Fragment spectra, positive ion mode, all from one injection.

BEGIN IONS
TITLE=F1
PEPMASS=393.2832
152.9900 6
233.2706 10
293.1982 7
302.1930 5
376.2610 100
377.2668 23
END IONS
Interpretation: [M+NH4]+ of C21H33N3O3; a weak lead is CC(C)(C)C(=O)Nc1cc(NC(=O)C(C)(C)C)cc(NC(=O)C(C)(C)C)c1 or something close to it. Retention 21.3 min.
Fragment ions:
  376.2610 C21H34N3O3+
Possible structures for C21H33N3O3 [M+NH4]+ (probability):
  CC(C)(C)C(=O)Nc1cc(NC(=O)C(C)(C)C)cc(NC(=O)C(C)(C)C)c1, p=37%
  N-[3,5-bis(2-methylbutanoylamino)phenyl]-2-methylbutanamide, CCC(C)C(=O)Nc1cc(NC(=O)C(C)CC)cc(NC(=O)C(C)CC)c1, p=5%
  not listed, p=58%

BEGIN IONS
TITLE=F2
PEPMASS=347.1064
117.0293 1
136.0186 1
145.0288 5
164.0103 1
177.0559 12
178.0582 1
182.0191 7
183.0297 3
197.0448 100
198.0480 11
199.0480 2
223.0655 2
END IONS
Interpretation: Ion formula probably C18H19O7+. Retention 10.8 min.
Fragment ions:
  145.0288 C9H5O2+
  177.0559 C10H9O3+
  197.0448 C9H9O5+

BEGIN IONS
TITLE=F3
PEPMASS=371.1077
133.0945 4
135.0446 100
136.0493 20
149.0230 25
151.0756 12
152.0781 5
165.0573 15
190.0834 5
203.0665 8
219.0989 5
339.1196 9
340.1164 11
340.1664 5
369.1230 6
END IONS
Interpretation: Ion formula probably C20H19O7+. This ion alone may not settle the call. Retention 10.8 min.
Fragment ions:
  135.0446 C8H7O2+
  149.0230 C8H5O3+
  151.0756 C9H11O2+
  219.0989 C13H15O3+

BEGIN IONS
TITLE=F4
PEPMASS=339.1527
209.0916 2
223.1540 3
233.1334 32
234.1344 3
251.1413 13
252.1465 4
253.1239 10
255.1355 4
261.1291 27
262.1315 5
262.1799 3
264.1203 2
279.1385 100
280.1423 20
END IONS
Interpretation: Likely metal adduct ion. Retention 14.4 min.

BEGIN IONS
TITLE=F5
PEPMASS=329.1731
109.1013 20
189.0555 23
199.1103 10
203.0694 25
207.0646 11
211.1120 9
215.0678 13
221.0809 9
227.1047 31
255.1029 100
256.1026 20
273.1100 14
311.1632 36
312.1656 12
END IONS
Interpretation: Ion formula probably C20H25O4+. A better scan would help confirm this. Retention 12.3 min.
Fragment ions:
  109.1013 C8H13+
  189.0555 C11H9O3+
  199.1103 C14H15O+
  203.0694 C12H11O3+
  207.0646 C11H11O4+
  211.1120 C15H15O+
  215.0678 C13H11O3+
  221.0809 C12H13O4+
  227.1047 C15H15O2+
  255.1029 C16H15O3+
  273.1100 C16H17O4+
  311.1632 C20H23O3+

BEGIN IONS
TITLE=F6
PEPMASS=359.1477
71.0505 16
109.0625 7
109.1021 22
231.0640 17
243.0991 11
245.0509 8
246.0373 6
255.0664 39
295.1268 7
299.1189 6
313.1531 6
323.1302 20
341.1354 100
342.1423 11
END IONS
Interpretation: Ion formula probably C20H23O6+. Retention 11.5 min.
Fragment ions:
  71.0505 C4H7O+
  109.1021 C8H13+
  231.0640 C13H11O4+
  243.0991 C15H15O3+
  255.0664 C15H11O4+
  323.1302 C20H19O4+
  341.1354 C20H21O5+

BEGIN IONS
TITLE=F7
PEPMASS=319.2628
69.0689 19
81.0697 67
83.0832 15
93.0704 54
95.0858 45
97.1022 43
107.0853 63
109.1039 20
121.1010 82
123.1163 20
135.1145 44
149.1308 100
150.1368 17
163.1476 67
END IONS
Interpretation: Likely formula C21H34O2 ([M+H]+, ion C21H35O2+). Retention 18.5 min.
Fragment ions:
  69.0689 C5H9+
  81.0697 C6H9+
  93.0704 C7H9+
  95.0858 C7H11+
  97.1022 C7H13+
  107.0853 C8H11+
  121.1010 C9H13+
  123.1163 C9H15+
  149.1308 C11H17+
  163.1476 C12H19+

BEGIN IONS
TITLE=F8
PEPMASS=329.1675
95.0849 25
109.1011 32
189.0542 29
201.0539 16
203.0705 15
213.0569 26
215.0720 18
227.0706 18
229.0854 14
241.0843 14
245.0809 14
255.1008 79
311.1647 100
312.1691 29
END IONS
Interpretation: Likely metal adduct ion. Retention 9.1 min.

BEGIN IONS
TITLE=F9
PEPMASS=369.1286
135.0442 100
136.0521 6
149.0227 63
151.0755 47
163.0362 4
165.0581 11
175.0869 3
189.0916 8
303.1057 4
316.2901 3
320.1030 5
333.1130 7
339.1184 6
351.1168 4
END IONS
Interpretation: Likely formula C21H20O6 ([M+H]+, ion C21H21O6+). Retention 10.7 min.
Fragment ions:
  135.0442 C8H7O2+
  149.0227 C8H5O3+
  151.0755 C9H11O2+
  189.0916 C12H13O2+
  333.1130 C21H17O4+
  339.1184 C20H19O5+
Possible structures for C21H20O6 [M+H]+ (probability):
  Kaerophyllin, COc1ccc(C=C2C(=O)OCC2Cc2ccc3c(c2)OCO3)cc1OC, p=13%
  not listed, p=87%

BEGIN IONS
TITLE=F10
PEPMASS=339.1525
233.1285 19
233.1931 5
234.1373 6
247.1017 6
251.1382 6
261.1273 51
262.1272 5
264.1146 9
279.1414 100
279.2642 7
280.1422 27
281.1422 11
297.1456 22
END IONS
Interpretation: Likely metal adduct ion. Retention 16.0 min.

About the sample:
Organism or sample type: Eremophila subteretifolia
Mass spectrometer: micrOTOF-Q II
This injection: material: leaf extract; setting: southwestern temperate; phylogenetic clade: h14
Study: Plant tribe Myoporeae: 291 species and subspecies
